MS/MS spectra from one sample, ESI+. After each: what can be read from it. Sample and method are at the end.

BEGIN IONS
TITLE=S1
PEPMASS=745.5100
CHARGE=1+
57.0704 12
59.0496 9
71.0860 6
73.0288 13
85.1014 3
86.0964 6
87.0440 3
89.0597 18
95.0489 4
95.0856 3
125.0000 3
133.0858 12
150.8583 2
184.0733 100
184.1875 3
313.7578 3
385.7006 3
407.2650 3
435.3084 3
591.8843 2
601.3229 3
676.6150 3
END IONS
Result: Low-mass fragments fit 89.0597 C4H9O2+, 86.0964 C5H12N+, 73.0288 C3H5O2+, 71.0860 C5H11+, 59.0496 C3H7O+, 57.0704 C4H9+. Commonly read as 89.0597 (polyethylene glycol unit), though other structures fit. Eluted at 5.3 min.

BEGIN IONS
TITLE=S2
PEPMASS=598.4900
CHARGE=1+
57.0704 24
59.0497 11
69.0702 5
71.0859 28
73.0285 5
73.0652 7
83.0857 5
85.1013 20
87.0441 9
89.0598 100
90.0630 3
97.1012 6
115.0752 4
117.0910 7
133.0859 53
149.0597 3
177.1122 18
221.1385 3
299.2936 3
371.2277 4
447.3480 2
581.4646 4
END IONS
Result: [M+NH4]+ of C31H64O9; a weak lead is CCCCCCCCCCCCCCCOCCOCCOCCOCCOCCOCCOCCOCCO or something close to it. Class: Organooxygen compounds. (p = 0.64). Eluted at 5.3 min.
Possible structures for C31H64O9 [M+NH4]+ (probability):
- CCCCCCCCCCCCCCCOCCOCCOCCOCCOCCOCCOCCOCCO 64%
- not listed 36%
Peak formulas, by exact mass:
- 57.0704: C4H9+
- 59.0497: C3H7O+
- 69.0702: C5H9+
- 71.0859: C5H11+
- 73.0285: C3H5O2+
- 73.0652: C4H9O+
- 83.0857: C6H11+
- 85.1013: C6H13+
- 87.0441: C4H7O2+
- 97.1012: C7H13+
- 115.0752: C6H11O2+
- 117.0910: C6H13O2+
- 581.4646: C31H65O9+ (NH3 lost)

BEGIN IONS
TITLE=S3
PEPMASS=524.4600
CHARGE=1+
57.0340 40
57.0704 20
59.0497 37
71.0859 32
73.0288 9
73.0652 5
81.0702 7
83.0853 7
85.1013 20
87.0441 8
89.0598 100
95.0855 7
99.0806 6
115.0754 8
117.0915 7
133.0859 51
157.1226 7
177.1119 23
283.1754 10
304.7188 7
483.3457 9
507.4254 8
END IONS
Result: Low-mass fragments fit 157.1226 C9H17O2+, 117.0915 C6H13O2+, 99.0806 C6H11O+, 95.0855 C7H11+, 89.0598 C4H9O2+, 87.0441 C4H7O2+, 85.1013 C6H13+, 83.0853 C6H11+, 81.0702 C6H9+, 73.0652 C4H9O+, 73.0288 C3H5O2+, 71.0859 C5H11+, 59.0497 C3H7O+, 57.0704 C4H9+, 57.0340 C3H5O+. Commonly read as 89.0598 (polyethylene glycol unit), though other structures fit. Eluted at 5.5 min.

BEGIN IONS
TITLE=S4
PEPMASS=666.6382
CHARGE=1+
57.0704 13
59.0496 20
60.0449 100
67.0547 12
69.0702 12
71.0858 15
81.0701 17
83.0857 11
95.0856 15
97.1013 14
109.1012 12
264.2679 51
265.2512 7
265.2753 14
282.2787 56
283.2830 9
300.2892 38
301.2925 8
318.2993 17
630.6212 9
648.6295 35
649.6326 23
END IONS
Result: Tentatively the lipid Cer 42:1;O3 (C42H83NO4, [M+H]+). (p = 0.52). Eluted at 5.6 min.
Peak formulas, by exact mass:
- 57.0704: C4H9+
- 59.0496: C3H7O+
- 60.0449: C2H6NO+
- 67.0547: C5H7+
- 69.0702: C5H9+
- 71.0858: C5H11+
- 81.0701: C6H9+
- 83.0857: C6H11+
- 95.0856: C7H11+
- 97.1013: C7H13+
- 109.1012: C8H13+
- 264.2679: C18H34N+
- 265.2512: C18H33O+
- 282.2787: C18H36NO+
- 300.2892: C18H38NO2+
- 318.2993: C18H40NO3+
- 630.6212: C42H80NO2+ (2 H2O lost)
- 648.6295: C42H82NO3+ (H2O lost)

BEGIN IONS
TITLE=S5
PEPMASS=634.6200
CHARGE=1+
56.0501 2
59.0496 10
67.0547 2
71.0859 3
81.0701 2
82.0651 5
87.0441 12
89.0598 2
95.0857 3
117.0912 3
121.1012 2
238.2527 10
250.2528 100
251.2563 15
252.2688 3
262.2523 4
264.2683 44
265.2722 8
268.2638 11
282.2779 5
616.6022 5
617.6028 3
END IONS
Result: Low-mass fragments fit 87.0441 C4H7O2+, 59.0496 C3H7O+. Eluted at 5.6 min.

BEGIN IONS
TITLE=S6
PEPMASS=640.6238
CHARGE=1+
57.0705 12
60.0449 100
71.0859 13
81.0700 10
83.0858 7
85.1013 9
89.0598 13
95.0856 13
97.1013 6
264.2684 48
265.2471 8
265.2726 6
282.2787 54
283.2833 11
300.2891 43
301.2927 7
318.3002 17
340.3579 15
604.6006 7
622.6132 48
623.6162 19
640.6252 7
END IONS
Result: Tentatively the lipid Cer 40:0;O3 (C40H81NO4, [M+H]+). (p = 0.63). Eluted at 5.8 min.
Peak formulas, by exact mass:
- 57.0705: C4H9+
- 60.0449: C2H6NO+
- 71.0859: C5H11+
- 81.0700: C6H9+
- 83.0858: C6H11+
- 85.1013: C6H13+
- 95.0856: C7H11+
- 97.1013: C7H13+
- 264.2684: C18H34N+
- 282.2787: C18H36NO+
- 300.2891: C18H38NO2+
- 318.3002: C18H40NO3+
- 340.3579: C22H46NO+
- 604.6006: C40H78NO2+ (2 H2O lost)
- 622.6132: C40H80NO3+ (H2O lost)
- 640.6252: precursor

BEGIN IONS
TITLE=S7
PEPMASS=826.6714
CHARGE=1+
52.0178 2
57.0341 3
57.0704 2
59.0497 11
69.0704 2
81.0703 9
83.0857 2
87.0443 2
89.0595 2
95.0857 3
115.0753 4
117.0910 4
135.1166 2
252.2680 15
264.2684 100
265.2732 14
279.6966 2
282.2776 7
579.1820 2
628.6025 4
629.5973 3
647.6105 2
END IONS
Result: Probably HexCer 42:2;O3, C48H91NO9, as [M+H]+. (p = 0.87). Eluted at 5.9 min.
Peak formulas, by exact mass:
- 59.0497: C3H7O+
- 81.0703: C6H9+
- 115.0753: C6H11O2+
- 117.0910: C6H13O2+
- 252.2680: C17H34N+
- 264.2684: C18H34N+

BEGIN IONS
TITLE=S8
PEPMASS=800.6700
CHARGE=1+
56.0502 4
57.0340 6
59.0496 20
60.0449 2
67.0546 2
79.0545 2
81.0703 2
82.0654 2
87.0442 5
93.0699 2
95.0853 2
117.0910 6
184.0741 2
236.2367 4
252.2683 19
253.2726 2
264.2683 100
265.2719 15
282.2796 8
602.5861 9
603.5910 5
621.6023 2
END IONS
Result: Low-mass fragments fit 87.0442 C4H7O2+, 59.0496 C3H7O+, 57.0340 C3H5O+. Eluted at 5.9 min.

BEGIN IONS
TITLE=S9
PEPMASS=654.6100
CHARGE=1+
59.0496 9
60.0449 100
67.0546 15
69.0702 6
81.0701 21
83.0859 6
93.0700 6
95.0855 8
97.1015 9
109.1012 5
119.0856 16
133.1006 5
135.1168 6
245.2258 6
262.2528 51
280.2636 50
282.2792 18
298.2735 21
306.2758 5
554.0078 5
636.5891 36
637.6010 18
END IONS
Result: Low-mass fragments fit 135.1168 C10H15+, 133.1006 C10H13+, 119.0856 C9H11+, 109.1012 C8H13+, 97.1015 C7H13+, 95.0855 C7H11+, 93.0700 C7H9+, 83.0859 C6H11+, 81.0701 C6H9+, 69.0702 C5H9+, 67.0546 C5H7+, 60.0449 C2H6NO+, 59.0496 C3H7O+. Eluted at 6.0 min.

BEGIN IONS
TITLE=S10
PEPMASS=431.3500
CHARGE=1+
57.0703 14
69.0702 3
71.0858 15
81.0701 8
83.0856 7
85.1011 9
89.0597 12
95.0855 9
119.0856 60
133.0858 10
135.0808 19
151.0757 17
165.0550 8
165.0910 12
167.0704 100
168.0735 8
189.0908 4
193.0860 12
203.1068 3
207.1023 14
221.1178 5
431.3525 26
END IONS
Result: Tentative composition C28H47O3+. (p = 0.57). Eluted at 6.2 min.
Possible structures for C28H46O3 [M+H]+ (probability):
- CC(=CCC1=C(O)C(C)=C(C)C(=O)C1=O)CCCC(C)CCCC(C)CCCC(C)C 15%
- CC1=C(C)C2=C(CCC(C)(CCCC(C)CCCC(C)CCCC(C)C)O2)C(=O)C1=O 13%
- not listed 72%
Peak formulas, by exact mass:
- 57.0703: C4H9+
- 71.0858: C5H11+
- 81.0701: C6H9+
- 83.0856: C6H11+
- 85.1011: C6H13+
- 95.0855: C7H11+
- 119.0856: C9H11+
- 135.0808: C9H11O+
- 151.0757: C9H11O2+
- 165.0550: C9H9O3+
- 165.0910: C10H13O2+
- 167.0704: C9H11O3+
- 193.0860: C11H13O3+
- 207.1023: C12H15O3+
- 221.1178: C13H17O3+
- 431.3525: precursor

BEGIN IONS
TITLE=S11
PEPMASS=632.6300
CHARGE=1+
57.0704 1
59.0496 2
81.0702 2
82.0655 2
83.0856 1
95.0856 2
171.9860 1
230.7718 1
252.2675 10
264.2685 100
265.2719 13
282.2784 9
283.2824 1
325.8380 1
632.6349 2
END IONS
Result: Probably Cer 42:1;O2, C42H83NO3, as [M+H-H2O]+. (p = 0.81). Eluted at 6.2 min.
Peak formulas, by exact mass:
- 252.2675: C17H34N+
- 264.2685: C18H34N+
- 282.2784: C18H36NO+
- 632.6349: precursor

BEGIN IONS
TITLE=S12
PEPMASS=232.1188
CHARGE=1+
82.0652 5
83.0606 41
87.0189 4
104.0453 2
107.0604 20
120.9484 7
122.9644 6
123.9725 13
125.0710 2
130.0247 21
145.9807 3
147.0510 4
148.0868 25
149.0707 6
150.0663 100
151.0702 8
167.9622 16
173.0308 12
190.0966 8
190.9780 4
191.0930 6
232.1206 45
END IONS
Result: Ion C11H14N5O+, likely [M+H]+ of C11H13N5O; structure open. (p = 0.84). Eluted at 6.2 min.
Peak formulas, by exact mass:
- 82.0652: C5H8N+
- 83.0606: C4H7N2+
- 107.0604: C6H7N2+
- 148.0868: C8H10N3+ (C3H4N2O lost)
- 149.0707: C8H9N2O+ (C3H5N3 lost)
- 150.0663: C7H8N3O+ (C4H6N2 lost)
- 190.0966: C10H12N3O+ (CH2N2 lost)
- 191.0930: C9H11N4O+ (C2H3N lost)
- 232.1206: precursor

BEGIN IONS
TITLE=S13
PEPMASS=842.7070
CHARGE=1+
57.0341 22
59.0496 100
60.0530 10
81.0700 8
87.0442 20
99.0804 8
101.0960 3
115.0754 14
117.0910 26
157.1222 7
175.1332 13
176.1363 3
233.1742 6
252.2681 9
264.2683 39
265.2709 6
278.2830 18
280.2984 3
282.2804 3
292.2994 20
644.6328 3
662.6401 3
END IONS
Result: Tentatively the lipid HexCer 43:1;O3 (C49H95NO9, [M+H]+). (p = 0.58). Eluted at 6.2 min.
Peak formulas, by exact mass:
- 57.0341: C3H5O+
- 59.0496: C3H7O+
- 81.0700: C6H9+
- 87.0442: C4H7O2+
- 99.0804: C6H11O+
- 115.0754: C6H11O2+
- 117.0910: C6H13O2+
- 157.1222: C9H17O2+
- 175.1332: C9H19O3+
- 233.1742: C12H25O4+
- 252.2681: C17H34N+
- 264.2683: C18H34N+
- 278.2830: C19H36N+
- 292.2994: C20H38N+

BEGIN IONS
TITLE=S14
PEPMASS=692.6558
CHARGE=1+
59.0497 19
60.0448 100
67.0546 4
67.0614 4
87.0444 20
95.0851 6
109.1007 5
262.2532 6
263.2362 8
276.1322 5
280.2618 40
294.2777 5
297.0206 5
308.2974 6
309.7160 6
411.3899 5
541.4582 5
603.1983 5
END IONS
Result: Low-mass fragments fit 95.0851 C7H11+, 87.0444 C4H7O2+, 60.0448 C2H6NO+, 59.0497 C3H7O+. Eluted at 6.3 min.

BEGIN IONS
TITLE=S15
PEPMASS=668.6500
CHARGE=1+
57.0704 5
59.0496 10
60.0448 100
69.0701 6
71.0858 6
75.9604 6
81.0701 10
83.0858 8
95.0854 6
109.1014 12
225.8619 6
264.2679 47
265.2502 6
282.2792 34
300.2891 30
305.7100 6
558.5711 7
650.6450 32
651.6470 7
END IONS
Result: Tentatively the lipid Cer 42:0;O3 (C42H85NO4, [M+H]+). (p = 0.69). Eluted at 6.3 min.
Peak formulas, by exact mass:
- 57.0704: C4H9+
- 59.0496: C3H7O+
- 60.0448: C2H6NO+
- 69.0701: C5H9+
- 71.0858: C5H11+
- 81.0701: C6H9+
- 83.0858: C6H11+
- 95.0854: C7H11+
- 109.1014: C8H13+
- 264.2679: C18H34N+
- 282.2792: C18H36NO+
- 300.2891: C18H38NO2+
- 650.6450: C42H84NO3+ (H2O lost)

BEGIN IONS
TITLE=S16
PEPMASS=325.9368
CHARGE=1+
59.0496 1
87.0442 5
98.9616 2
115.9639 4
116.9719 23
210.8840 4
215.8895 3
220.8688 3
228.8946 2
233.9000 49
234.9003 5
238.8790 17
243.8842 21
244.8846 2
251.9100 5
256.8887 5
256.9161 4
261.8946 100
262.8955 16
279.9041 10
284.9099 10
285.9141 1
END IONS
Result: Likely inorganic or metal-containing ion. (p = 0.80). Eluted at 6.3 min.

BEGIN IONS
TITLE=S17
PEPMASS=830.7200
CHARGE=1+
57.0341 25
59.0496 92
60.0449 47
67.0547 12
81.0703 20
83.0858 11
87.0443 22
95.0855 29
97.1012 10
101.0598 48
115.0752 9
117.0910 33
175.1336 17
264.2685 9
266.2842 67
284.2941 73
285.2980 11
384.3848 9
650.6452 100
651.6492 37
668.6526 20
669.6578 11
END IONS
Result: Low-mass fragments fit 97.1012 C7H13+, 95.0855 C7H11+, 87.0443 C4H7O2+, 83.0858 C6H11+, 81.0703 C6H9+, 67.0547 C5H7+, 60.0449 C2H6NO+, 59.0496 C3H7O+, 57.0341 C3H5O+. Eluted at 6.4 min.

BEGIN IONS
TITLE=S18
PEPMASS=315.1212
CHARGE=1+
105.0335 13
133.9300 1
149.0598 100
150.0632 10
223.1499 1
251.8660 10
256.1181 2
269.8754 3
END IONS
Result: [M+H]+ of C18H18O5, probably Diethylene glycol dibenzoate, O=C(OCCOCCOC(=O)c1ccccc1)c1ccccc1. (p = 0.84). Eluted at 6.4 min.
Possible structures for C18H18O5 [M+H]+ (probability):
- Diethylene glycol dibenzoate, O=C(OCCOCCOC(=O)c1ccccc1)c1ccccc1 84%
- not listed 16%
Peak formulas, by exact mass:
- 105.0335: C7H5O+ benzoyl
- 149.0598: C9H9O2+

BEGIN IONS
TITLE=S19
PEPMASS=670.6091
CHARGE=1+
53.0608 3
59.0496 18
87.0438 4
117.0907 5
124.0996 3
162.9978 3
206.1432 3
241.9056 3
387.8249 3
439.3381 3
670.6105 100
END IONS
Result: Probably Cer 42:2;O2, C42H81NO3, as [M+Na]+. This ion alone may not settle the call. (p = 0.89). Eluted at 6.7 min.
Peak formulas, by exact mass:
- 59.0496: C3H7O+
- 87.0438: C4H7O2+
- 117.0907: C6H13O2+
- 670.6105: precursor

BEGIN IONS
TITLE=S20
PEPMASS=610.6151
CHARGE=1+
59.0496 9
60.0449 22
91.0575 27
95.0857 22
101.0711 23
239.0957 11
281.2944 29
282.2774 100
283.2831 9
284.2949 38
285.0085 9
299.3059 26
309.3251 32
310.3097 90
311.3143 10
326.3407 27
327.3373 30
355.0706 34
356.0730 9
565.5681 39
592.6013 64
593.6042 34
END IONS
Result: Low-mass fragments fit 101.0711 C4H9N2O+, 95.0857 C7H11+, 60.0449 C2H6NO+, 59.0496 C3H7O+. Eluted at 6.9 min.

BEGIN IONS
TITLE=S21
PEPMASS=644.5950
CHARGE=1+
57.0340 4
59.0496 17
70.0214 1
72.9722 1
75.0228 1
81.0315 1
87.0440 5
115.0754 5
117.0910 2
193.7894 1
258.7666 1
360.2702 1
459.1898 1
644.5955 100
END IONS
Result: Probably Cer 40:1;O2, C40H79NO3, as [M+Na]+. This ion alone may not settle the call. (p = 0.83). Eluted at 7.0 min.
Peak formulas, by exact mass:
- 57.0340: C3H5O+
- 59.0496: C3H7O+
- 81.0315: C3H6NaO+
- 87.0440: C4H7O2+
- 115.0754: C6H11O2+
- 117.0910: C6H13O2+
- 644.5955: precursor

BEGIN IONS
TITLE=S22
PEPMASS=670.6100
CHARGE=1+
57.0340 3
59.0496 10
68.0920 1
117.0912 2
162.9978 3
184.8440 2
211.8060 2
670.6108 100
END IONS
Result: Tentatively the lipid Cer 42:2;O2 (C42H81NO3, [M+Na]+). This ion alone may not settle the call. (p = 0.57). Eluted at 7.1 min.
Peak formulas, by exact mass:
- 57.0340: C3H5O+
- 59.0496: C3H7O+
- 117.0912: C6H13O2+
- 670.6108: precursor

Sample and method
Source: Homo sapiens
Acquired on: Q Exactive
Method: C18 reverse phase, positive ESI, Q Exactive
Extract: ethanol-water (9:1)
Time: day 1
Keywords: SEED, untargeted metabolomics, fecal
